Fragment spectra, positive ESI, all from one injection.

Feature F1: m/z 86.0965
strong (>30%): 41.0387 [C3H5+ (C2H7N lost)] 43.0544 [C3H7+ (C2H5N lost)] 44.0141 44.0503 [C2H6N+ (C3H6 lost)] 57.0576
medium (5-30%): 40.9701 44.9920 53.9397 56.9346 56.9427 57.9351 69.0341 69.0692 [C5H9+ (NH3 lost)]
weak (<5%): 43.0180
Assignment: Ion C5H12N+, likely [M+H]+ of C5H11N; structure open. A better scan would help confirm this. (p = 0.87).

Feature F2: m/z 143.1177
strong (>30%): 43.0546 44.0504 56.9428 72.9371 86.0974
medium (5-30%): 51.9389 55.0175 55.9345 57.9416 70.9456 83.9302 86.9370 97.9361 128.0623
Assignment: Best ion formula, uncertain: C7H15N2O+. Some main peaks are unassigned, so the spectrum may be mixed.

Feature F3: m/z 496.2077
strong (>30%): 450.1990 [C25H28N3O5+ (CH2O2 lost)] 478.1957 [C26H28N3O6+ (H2O lost)] 496.2058 [C26H30N3O7+ precursor]
medium (5-30%): 84.0805 [C5H10N+] 285.1221 [C16H17N2O3+] 468.2103 [C25H30N3O6+ (CO lost)] 479.1999
weak (<5%): 60.0439 [C2H6NO+] 86.0958 [C5H12N+] 147.1110 377.1716 390.1756 405.1638 [C20H25N2O7+ (C6H5N lost)] 460.1860 [C26H26N3O5+ (2 H2O lost)]
Assignment: Ion C26H30N3O7+, likely [M+H]+ of C26H29N3O7; structure open. (p = 0.78).

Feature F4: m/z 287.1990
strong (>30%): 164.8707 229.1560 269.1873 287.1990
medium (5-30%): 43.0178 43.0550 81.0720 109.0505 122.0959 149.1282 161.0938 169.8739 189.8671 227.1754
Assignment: Mass differences fit H2O to 269.1873. By mass alone: 122.0959 C8H12N+, 43.0550 C3H7+, 43.0178 C2H3O+.

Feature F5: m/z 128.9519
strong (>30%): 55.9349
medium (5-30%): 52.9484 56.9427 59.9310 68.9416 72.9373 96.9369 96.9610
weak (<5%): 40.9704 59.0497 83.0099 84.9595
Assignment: Likely inorganic or metal-containing ion. (p = 0.80).

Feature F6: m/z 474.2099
strong (>30%): 141.0522 [C5H10NaO3+] 300.1464 328.1495 346.1519 446.2037 474.2067 [C24H29N5NaO4+ precursor]
medium (5-30%): 161.9707 207.0937 271.1318 298.1425 356.1422 [C16H21N4NaO4+•] 374.1551 [C19H21N5NaO2+] 417.1862 [C22H26N4NaO3+ (C2H3NO lost)] 428.1870
Assignment: [M+Na]+ of C24H29N5O4; best candidate, uncertain: Valeryl-4-hydroxyvalsartan, CC(O)CCC(=O)N(Cc1ccc(-c2ccccc2-c2nn[nH]n2)cc1)C(C(=O)O)C(C)C. (p = 0.66).
Structure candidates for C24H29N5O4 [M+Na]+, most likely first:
  Valeryl-4-hydroxyvalsartan, CC(O)CCC(=O)N(Cc1ccc(-c2ccccc2-c2nn[nH]n2)cc1)C(C(=O)O)C(C)C (0.66)
  other (0.34)

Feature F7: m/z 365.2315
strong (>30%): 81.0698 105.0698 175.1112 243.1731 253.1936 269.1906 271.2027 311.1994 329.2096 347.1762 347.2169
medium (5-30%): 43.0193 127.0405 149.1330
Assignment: Ion C21H33O5+, likely [M+H]+ of C21H32O5; structure open.

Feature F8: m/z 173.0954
strong (>30%): 117.0698 [C9H9+ (C3H4O lost)]
medium (5-30%): 55.9347 91.0545 [C7H7+ (C5H6O lost)] 103.0562 105.0709 [C8H9+ (C4H4O lost)] 115.0540 [C9H7+ (C3H6O lost)] 145.1021 [C11H13+ (CO lost)] 158.0719 173.0939 [C12H13O+ precursor]
weak (<5%): 43.0180 [C2H3O+] 129.0701 [C10H9+ (C2H4O lost)] 130.0770 144.0580 155.0856 [C12H11+ (H2O lost)]
Assignment: Ion C12H13O+, likely [M+H]+ of C12H12O; structure open. (p = 0.86).

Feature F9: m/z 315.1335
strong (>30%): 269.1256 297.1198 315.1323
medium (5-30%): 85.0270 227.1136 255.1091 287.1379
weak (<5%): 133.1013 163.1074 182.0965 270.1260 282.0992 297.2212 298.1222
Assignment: Ion C17H19N2O4+, likely [M+H]+ of C17H18N2O4; structure open.

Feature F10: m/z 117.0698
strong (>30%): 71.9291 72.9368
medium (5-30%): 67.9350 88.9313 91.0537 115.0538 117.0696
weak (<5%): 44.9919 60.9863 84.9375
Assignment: Best ion formula, uncertain: C9H9+. May be an in-source fragment. Some main peaks are unassigned, so the spectrum may be mixed.

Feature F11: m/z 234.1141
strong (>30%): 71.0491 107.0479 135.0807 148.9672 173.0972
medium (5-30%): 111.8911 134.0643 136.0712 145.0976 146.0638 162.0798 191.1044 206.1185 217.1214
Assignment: Ranked ion formulas (unconfirmed): C13H16NO3+, score 0.14. Mass differences fit CO to 206.1185.

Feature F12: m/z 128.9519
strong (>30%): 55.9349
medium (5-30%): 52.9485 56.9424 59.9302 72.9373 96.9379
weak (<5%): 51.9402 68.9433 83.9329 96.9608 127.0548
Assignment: Likely inorganic or metal-containing ion. (p = 0.80).

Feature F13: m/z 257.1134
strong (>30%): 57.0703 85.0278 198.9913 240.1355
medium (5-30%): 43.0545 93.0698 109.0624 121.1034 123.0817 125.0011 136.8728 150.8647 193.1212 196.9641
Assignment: By mass alone: 93.0698 C7H9+, 85.0278 C4H5O2+, 57.0703 C4H9+, 43.0545 C3H7+.

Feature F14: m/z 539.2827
strong (>30%): 363.2483 [C20H36NaO4+] 539.2814 [C26H44NaO10+ precursor]
medium (5-30%): 123.0392 345.2378 [C20H34NaO3+] 364.2533 521.2718 [C26H42NaO9+ (H2O lost)]
weak (<5%): 70.0644 141.0609 159.1125 358.1920 378.1531 467.1552 488.2269 503.2498
Assignment: Best ion formula, uncertain: C26H44NaO10+. (p = 0.73).

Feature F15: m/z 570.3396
strong (>30%): 104.1070 [C5H14NO+] 184.0722 [C5H15NO4P+] 552.3273 [C26H51NO9P+ (H2O lost)] 570.3389 [C26H53NO10P+ precursor]
medium (5-30%): 60.0813 [C3H10N+] 70.0643 [C4H8N+] 86.0959 [C5H12N+] 412.2071 [C17H35NO8P+] 452.2358 516.3072 [C26H47NO7P+ (3 H2O lost)] 534.3163 [C26H49NO8P+ (2 H2O lost)]
weak (<5%): 72.0812 201.0704 215.1323
Assignment: A weak lead: LPC 18:1;O3, C26H52NO10P, [M+H]+. (p = 0.90).

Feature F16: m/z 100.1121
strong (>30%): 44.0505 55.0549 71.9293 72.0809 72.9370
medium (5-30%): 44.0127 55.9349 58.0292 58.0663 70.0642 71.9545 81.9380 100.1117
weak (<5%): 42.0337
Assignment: Ion C6H14N+, likely [M+H]+ of C6H13N; structure open.

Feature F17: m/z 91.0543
strong (>30%): 62.9817 65.0389 [C5H5+ (C2H2 lost)] 91.0536 [C7H7+ precursor]
medium (5-30%): 41.0388 [C3H5+ (C4H2 lost)] 45.9798 55.9341 60.9877 62.9631 63.0239 [C5H3+ (C2H4 lost)] 68.9531 73.9406
weak (<5%): 72.9374 73.9277
Assignment: Best ion formula, uncertain: C7H7+. The call may need more than this one scan. (p = 0.83).

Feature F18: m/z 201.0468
strong (>30%): 165.0689 [C13H9+ (HCl lost)] 166.0762 [C13H10+•]
medium (5-30%): 115.0548 [C9H7+ (C4H3Cl lost)] 143.0472 168.8666 201.0467 [C13H10Cl+ precursor]
weak (<5%): 117.0694 155.0837 171.0437
Assignment: Best ion formula, uncertain: C13H10Cl+. (p = 0.76).
Structure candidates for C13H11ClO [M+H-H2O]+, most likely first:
  4-Chlorobenzhydrol, OC(c1ccccc1)c1ccc(Cl)cc1 (0.25)
  (2-chlorophenyl)(phenyl)methanol, OC(c1ccccc1)c1ccccc1Cl (0.05)
  other (0.70)

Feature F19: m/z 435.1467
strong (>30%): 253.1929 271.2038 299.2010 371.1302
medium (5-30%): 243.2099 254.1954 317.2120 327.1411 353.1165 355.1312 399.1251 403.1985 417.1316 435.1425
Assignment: Mass differences fit 2 H2O to 399.1251, CH2O2 + H2O to 371.1302.

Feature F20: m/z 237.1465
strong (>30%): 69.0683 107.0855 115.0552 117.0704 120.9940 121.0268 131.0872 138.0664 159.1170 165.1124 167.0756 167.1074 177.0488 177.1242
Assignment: Best ion formula, uncertain: C14H21O3+. The call may need more than this one scan. Some main peaks are unassigned, so the spectrum may be mixed.

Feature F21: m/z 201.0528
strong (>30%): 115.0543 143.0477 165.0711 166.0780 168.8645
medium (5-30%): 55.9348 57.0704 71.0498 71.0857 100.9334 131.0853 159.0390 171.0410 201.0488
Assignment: Best ion formula, uncertain: C12H9O3+. The call may need more than this one scan.

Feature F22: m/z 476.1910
strong (>30%): 112.0759 [C6H10NO+] 215.0696 [C13H11O3+] 300.1573 [C18H22NO3+]
medium (5-30%): 169.0639 [C12H9O+] 187.0753 [C12H11O2+] 271.2024 301.1588 435.1390 476.1895 [C24H30NO9+ precursor]
weak (<5%): 69.0698 [C5H9+] 86.0968 [C5H12N+] 164.1063 [C10H14NO+] 173.0577 253.1915
Assignment: Ion C24H30NO9+, likely [M+H]+ of C24H29NO9; structure open. (p = 0.82).

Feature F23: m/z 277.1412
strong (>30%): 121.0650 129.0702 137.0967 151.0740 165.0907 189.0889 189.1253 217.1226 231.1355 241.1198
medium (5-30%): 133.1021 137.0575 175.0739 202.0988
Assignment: Ranked ion formulas (unconfirmed): C14H22NaO4+, score 0.15. Mass differences fit 2 H2O to 241.1198, CH2O2 to 231.1355. By mass alone: 137.0967 C9H13O+, 133.1021 C10H13+.

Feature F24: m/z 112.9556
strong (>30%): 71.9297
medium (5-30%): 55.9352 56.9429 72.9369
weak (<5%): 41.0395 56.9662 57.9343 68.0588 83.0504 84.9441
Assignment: Likely inorganic or metal-containing ion. (p = 0.80).

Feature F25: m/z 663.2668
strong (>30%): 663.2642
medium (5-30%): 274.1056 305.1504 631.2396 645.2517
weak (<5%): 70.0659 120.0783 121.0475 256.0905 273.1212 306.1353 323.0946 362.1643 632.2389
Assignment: Mass differences fit H2O to 645.2517, CH4O to 631.2396. By mass alone: 70.0659 C4H8N+.

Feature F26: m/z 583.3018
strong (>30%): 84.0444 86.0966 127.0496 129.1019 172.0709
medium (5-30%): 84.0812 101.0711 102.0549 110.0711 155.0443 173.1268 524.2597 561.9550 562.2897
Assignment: By mass alone: 155.0443 C6H7N2O3+, 102.0549 C4H8NO2+, 101.0711 C4H9N2O+, 86.0966 C5H12N+, 84.0812 C5H10N+, 84.0444 C4H6NO+. Often a marker: 86.0966 (leucine or isoleucine immonium), 84.0812 (lysine or pipecolate immonium), 84.0444 (glutamate or glutamine fragment); isomers are possible.

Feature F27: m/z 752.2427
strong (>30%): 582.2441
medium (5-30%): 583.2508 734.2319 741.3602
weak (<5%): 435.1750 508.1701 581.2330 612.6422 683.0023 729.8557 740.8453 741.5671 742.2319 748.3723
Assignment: Ranked ion formulas (unconfirmed): C34H42NO18+, score 0.42; C40H38N3O12+, score 0.13. Mass differences fit H2O to 734.2319.

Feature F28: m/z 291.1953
strong (>30%): 109.0648 [C7H9O+]
medium (5-30%): 81.0709 [C6H9+] 97.0994 107.0495 [C7H7O+] 113.0618 125.0953 [C8H13O+] 133.0991 137.0982 158.1060 166.0848 217.1584 [C15H21O+ (C3H6O2 lost)] 247.1071 255.1716 291.1914 [C18H27O3+ precursor]
Assignment: Ion C18H27O3+, likely [M+H]+ of C18H26O3; structure open. (p = 0.80).
Structure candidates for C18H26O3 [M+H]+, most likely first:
  Inocoterone acetate, CCC1=C2CCC3(C)C(OC(C)=O)CCC3C2CCC1=O (0.34)
  CC12C(O)CCC1C1CCC3=CC(=O)CCC3C1CC2O (0.07)
  other (0.59)

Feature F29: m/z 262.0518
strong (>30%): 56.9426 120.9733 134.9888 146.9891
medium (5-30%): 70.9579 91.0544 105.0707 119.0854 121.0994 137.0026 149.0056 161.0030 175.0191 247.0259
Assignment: Probably not a sample metabolite as such: iron adduct ion, FeC12H16NO2+. (p = 0.82).

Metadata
Sample origin: Homo sapiens
MS platform: 6545 Q-TOF LC/MS
Project: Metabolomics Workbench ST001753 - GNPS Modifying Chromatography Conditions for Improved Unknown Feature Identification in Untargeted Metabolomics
